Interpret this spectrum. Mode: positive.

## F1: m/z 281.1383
- [81.070, 306] C6H9+
- [93.070, 327] C7H9+
- [95.050, 306] C6H7O+
- [105.070, 333] C8H9+
- [107.086, 411] C8H11+
- [109.065, 361] C7H9O+
- [119.086, 448] C9H11+
- [123.081, 630] C8H11O+
- [133.101, 476]
- [143.086, 289] C11H11+
- [147.081, 286] C10H11O+
- [149.096, 304]
- [157.101, 301] C12H13+
- [161.096, 460] C11H13O+
- [175.112, 544] C12H15O+
- [189.091, 297] C12H13O2+ (C3H8O3 lost)
- [189.127, 361] C13H17O+ (C2H4O4 lost)
- [203.107, 652] C13H15O2+ (C2H6O3 lost)
- [217.122, 470] C14H17O2+ (CH2O2 + H2O lost)
- [221.117, 574] C13H17O3+ (C2H4O2 lost)
- [231.101, 326] C14H15O3+ (CH6O2 lost)
- [235.133, 418] C14H19O3+ (CH2O2 lost)
- [245.118, 292] C15H17O3+ (2 H2O lost)
- [245.154, 307]
- [249.111, 618] C14H17O4+ (CH4O lost)
- [263.128, 544] C15H19O4+ (H2O lost)
- [263.165, 501]
- [281.138, 999] precursor
ID: C15H21O5+; most likely C15H20O5 as [M+H]+. No structure assigned. Elutes at 6.2 min.

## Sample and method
Source given for the study: environmental samples
Acquired on: Q Exactive
Preparation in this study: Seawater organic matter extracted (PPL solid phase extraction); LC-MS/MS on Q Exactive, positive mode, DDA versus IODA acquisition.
Method: IODA acquisition, positive mode
Material: seawater dissolved organic matter
Study: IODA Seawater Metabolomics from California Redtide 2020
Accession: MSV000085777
